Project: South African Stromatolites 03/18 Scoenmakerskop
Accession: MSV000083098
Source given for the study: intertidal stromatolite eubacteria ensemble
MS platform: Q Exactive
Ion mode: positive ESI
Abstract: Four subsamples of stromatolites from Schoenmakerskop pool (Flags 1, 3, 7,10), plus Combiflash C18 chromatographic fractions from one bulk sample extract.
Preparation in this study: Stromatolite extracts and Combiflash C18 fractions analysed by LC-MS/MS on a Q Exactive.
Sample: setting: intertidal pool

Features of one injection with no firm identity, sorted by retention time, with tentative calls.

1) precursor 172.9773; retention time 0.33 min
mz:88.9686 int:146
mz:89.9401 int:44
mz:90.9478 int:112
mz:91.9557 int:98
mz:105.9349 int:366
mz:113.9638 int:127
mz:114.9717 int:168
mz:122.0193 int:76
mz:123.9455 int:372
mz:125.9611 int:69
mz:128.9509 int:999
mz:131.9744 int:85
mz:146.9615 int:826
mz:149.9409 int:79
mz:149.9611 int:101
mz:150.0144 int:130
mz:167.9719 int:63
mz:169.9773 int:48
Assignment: Reads as inorganic or metal-containing ion.

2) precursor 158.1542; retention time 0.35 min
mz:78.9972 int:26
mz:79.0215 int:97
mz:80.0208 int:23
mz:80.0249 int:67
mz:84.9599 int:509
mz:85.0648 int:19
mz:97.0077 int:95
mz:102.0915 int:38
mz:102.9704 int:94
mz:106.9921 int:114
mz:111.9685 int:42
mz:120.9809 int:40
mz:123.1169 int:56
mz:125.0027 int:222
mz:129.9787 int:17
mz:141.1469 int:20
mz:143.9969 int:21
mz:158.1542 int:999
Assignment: Ion formula probably C9H20NO+.

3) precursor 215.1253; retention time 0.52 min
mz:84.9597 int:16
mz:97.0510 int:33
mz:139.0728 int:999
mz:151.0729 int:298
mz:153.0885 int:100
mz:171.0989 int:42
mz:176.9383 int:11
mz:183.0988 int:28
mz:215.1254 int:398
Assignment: Tentatively 2-N,4-N-bis(methoxymethyl)-1,3,5-triazine-2,4,6-triamine, COCNc1nc(N)nc(NCOC)n1 or a related isomer (C7H14N6O2, [M+H]+).
Chance of each structure for C7H14N6O2 [M+H]+: 2-N,2-N-bis(methoxymethyl)-1,3,5-triazine-2,4,6-triamine, COCN(COC)c1nc(N)nc(N)n1 (30%); 2-N,4-N-bis(methoxymethyl)-1,3,5-triazine-2,4,6-triamine, COCNc1nc(N)nc(NCOC)n1 (30%); something else (40%)

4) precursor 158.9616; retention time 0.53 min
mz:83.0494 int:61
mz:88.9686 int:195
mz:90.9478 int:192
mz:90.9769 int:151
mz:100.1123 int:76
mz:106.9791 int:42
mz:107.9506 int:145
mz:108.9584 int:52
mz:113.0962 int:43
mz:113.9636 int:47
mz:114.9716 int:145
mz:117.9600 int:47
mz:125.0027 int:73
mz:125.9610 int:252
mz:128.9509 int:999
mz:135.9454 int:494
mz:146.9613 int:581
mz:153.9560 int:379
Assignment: Reads as inorganic or metal-containing ion.

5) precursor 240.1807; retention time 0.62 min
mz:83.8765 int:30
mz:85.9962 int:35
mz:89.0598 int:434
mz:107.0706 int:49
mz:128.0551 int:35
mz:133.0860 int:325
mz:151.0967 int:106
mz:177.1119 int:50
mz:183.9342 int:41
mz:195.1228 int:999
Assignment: [M+NH4]+ of C10H22O5, probably 3,6,9,12-Tetraoxatetradecan-1-ol, CCOCCOCCOCCOCCO.
Chance of each structure for C10H22O5 [M+NH4]+: 3,6,9,12-Tetraoxatetradecan-1-ol, CCOCCOCCOCCOCCO (72%); something else (28%)

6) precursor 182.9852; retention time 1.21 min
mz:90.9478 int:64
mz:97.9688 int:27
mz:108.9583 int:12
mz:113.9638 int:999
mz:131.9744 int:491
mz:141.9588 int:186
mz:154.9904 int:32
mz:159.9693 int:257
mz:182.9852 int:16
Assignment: Reads as inorganic or metal-containing ion.

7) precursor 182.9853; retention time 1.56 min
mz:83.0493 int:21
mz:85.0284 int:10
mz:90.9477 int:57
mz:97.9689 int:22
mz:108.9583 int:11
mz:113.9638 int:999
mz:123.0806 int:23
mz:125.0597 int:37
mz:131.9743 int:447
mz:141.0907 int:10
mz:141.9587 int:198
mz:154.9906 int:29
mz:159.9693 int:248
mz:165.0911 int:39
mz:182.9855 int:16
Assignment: Reads as inorganic or metal-containing ion.

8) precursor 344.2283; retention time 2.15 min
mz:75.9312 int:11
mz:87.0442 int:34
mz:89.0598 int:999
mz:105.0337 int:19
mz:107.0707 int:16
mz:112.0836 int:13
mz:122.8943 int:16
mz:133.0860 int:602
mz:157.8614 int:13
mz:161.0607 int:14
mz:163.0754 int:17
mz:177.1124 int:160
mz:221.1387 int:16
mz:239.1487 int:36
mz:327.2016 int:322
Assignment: [M+NH4]+ of C14H30O8, probably heptaethylene glycol, OCCOCCOCCOCCOCCOCCOCCO. Likely class: Organooxygen compounds.
Chance of each structure for C14H30O8 [M+NH4]+: heptaethylene glycol, OCCOCCOCCOCCOCCOCCOCCO (79%); something else (21%)

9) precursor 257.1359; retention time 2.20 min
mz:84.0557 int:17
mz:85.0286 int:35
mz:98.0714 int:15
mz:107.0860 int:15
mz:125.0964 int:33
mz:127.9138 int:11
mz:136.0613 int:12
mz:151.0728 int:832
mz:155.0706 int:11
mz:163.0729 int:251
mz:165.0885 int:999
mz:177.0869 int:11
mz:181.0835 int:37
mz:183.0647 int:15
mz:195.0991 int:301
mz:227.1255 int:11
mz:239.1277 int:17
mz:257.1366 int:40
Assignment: Ion formula probably C9H17N6O3+.
Chance of each structure for C9H16N6O3 [M+H]+: COCNc1nc(NCC=O)nc(NCOC)n1 (11%); N-[4,6-bis(methoxymethylamino)-1,3,5-triazin-2-yl]acetamide, COCNc1nc(NCOC)nc(NC(C)=O)n1 (5%); something else (84%)

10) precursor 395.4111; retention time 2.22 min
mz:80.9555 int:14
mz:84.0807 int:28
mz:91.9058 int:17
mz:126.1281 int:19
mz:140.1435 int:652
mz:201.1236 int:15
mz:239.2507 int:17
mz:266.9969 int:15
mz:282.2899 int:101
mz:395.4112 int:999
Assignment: [M+H]+ of C24H50N4, probably HALS: 61260-55-7, CC1(C)CC(NCCCCCCNC2CC(C)(C)NC(C)(C)C2)CC(C)(C)N1.
Chance of each structure for C24H50N4 [M+H]+: HALS: 61260-55-7, CC1(C)CC(NCCCCCCNC2CC(C)(C)NC(C)(C)C2)CC(C)(C)N1 (74%); CC1NC(C)(C)CC(NCCCCCCNC2CC(C)(C)NC(C)C2C)C1C (5%); something else (21%)

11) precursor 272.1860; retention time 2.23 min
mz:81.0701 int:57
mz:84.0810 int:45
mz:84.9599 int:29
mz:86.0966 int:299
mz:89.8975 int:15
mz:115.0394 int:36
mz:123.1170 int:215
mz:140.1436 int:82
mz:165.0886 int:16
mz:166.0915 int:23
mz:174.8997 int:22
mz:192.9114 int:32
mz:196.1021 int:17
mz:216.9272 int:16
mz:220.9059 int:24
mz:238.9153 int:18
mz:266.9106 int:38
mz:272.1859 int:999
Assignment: The ion is C14H26NO4+. A better scan would help confirm this.
Chance of each structure for C14H25NO4 [M+H]+: CC1(C)CC(OC(=O)CCCC(=O)O)CC(C)(C)N1 (12%); something else (88%)

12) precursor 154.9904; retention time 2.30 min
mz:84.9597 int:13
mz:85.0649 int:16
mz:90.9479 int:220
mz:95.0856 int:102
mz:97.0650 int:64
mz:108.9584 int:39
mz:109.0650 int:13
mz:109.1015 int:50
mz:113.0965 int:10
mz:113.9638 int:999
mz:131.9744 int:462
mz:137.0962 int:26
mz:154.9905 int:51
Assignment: Probably not a sample metabolite as such: iron adduct ion, FeC4H7N2O+.

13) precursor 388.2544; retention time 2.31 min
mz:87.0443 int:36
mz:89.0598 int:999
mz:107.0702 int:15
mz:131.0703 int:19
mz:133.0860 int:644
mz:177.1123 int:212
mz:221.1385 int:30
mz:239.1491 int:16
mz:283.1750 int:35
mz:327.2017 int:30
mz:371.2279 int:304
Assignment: [M+NH4]+ of C16H34O9, probably Octaethylene glycol, OCCOCCOCCOCCOCCOCCOCCOCCO.
Chance of each structure for C16H34O9 [M+NH4]+: Octaethylene glycol, OCCOCCOCCOCCOCCOCCOCCOCCO (78%); something else (22%)

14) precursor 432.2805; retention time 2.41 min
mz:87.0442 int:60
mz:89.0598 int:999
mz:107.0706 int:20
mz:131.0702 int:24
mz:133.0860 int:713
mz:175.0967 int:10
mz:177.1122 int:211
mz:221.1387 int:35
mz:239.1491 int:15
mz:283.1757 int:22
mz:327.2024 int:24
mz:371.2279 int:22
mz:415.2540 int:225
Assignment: [M+NH4]+ of C18H38O10, probably Nonaethylene glycol, OCCOCCOCCOCCOCCOCCOCCOCCOCCO. Likely class: Organooxygen compounds.
Chance of each structure for C18H38O10 [M+NH4]+: Nonaethylene glycol, OCCOCCOCCOCCOCCOCCOCCOCCOCCO (75%); something else (25%)

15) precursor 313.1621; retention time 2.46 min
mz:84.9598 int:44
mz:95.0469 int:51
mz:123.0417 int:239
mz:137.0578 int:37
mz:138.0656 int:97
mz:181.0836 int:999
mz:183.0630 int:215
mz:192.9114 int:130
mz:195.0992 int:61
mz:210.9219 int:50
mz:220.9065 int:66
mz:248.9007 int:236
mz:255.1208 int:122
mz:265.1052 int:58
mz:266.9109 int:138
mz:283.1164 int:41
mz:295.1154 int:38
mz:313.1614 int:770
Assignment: C14H26NaO6+; most likely C14H26O6 as [M+Na]+. No structure assigned.

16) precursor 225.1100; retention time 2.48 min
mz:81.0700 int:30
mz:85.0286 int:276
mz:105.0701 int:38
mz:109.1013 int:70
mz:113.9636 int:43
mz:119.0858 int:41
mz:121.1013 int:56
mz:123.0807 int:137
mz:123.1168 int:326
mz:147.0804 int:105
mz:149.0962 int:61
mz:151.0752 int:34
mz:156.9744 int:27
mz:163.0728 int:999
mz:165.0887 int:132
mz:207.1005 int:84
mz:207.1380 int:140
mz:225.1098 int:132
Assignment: Ion formula probably C10H18NaO4+. This spectrum alone may not be enough to confirm it.

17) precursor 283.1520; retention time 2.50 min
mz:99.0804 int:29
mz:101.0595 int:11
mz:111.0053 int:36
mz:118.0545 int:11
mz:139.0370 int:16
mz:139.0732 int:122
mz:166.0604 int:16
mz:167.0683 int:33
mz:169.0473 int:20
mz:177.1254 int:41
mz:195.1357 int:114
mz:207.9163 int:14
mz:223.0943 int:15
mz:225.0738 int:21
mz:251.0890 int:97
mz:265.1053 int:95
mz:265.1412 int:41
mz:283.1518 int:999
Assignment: Ion formula probably C13H24NaO5+.

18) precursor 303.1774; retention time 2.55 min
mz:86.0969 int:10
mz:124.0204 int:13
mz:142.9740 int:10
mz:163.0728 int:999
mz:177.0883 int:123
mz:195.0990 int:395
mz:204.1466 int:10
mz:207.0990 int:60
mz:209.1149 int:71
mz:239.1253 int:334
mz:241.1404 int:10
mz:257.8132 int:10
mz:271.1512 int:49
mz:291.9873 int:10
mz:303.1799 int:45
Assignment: Ion formula probably C11H23N6O4+.

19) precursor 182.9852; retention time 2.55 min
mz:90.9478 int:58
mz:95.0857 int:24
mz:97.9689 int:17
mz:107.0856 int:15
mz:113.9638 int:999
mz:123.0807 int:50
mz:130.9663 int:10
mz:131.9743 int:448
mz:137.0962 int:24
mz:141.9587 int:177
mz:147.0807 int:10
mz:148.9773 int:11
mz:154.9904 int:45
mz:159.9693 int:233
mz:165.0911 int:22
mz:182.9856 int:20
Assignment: Reads as inorganic or metal-containing ion.

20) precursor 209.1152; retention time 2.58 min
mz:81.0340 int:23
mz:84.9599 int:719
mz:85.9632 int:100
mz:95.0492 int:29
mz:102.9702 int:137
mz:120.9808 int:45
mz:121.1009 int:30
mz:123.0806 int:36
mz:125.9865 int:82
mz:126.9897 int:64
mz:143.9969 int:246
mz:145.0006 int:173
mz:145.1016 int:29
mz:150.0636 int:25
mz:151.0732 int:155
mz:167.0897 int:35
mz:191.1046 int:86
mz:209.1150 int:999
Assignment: Ion formula probably C10H18NaO3+. A better scan would help confirm this. Much of the strong signal is not assigned to this ion.

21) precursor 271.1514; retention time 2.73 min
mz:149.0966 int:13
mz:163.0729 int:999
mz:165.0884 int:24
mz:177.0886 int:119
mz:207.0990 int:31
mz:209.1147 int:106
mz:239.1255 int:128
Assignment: Mass differences fit CH4O to 239.1255.

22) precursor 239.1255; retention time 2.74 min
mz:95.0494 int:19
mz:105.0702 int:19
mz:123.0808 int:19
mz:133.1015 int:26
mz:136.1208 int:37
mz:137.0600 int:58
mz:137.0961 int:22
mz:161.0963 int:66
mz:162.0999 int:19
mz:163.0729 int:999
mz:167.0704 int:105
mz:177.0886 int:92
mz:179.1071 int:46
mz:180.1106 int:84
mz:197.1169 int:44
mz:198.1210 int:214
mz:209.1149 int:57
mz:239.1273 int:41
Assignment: Ion formula probably C11H20NaO4+. A better scan would help confirm this.

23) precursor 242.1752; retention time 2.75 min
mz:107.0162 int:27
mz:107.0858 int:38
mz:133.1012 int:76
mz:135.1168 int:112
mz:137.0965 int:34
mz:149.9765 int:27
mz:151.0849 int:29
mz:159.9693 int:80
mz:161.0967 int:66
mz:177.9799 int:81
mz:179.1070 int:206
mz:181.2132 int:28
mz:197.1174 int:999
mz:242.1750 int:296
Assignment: Ion formula probably C13H24NO3+.

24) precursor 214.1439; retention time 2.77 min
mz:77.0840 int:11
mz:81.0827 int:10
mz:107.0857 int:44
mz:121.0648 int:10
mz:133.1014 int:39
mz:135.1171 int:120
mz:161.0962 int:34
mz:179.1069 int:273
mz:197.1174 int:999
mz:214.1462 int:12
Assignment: [M+NH4]+ of C11H16O3, probably Loliolide, CC1(C)CC(O)CC2(C)OC(=O)C=C12.
Chance of each structure for C11H16O3 [M+NH4]+: Loliolide, CC1(C)CC(O)CC2(C)OC(=O)C=C12 (77%); 8-hydroxy-5,5-dimethyl-4-oxatricyclo[5.2.1.02,6]decan-3-one, CC1(C)OC(=O)C2C3CC(O)C(C3)C21 (7%); something else (16%)

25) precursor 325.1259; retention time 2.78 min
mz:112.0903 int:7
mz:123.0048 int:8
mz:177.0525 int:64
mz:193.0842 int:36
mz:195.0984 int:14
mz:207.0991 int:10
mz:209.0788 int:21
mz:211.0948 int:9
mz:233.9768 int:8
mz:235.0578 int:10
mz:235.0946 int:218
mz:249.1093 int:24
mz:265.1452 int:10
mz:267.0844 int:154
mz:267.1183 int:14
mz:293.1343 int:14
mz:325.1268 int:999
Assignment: Ion formula probably C14H22NaO7+.
Chance of each structure for C14H22O7 [M+Na]+: CC(=O)OC1OC(C2COC(C)(C)O2)C2OC(C)(C)OC12 (13%); CC(=O)OCC1OC2OC(C)(C)OC2C2OC(C)(C)OC12 (11%); CC(=O)OC1C(C2COC(C)(C)O2)OC2OC(C)(C)OC21 (5%); CC(=O)OC1C2OC(C)(C)OCC2OC12COC(C)(C)O2 (3%); something else (68%)
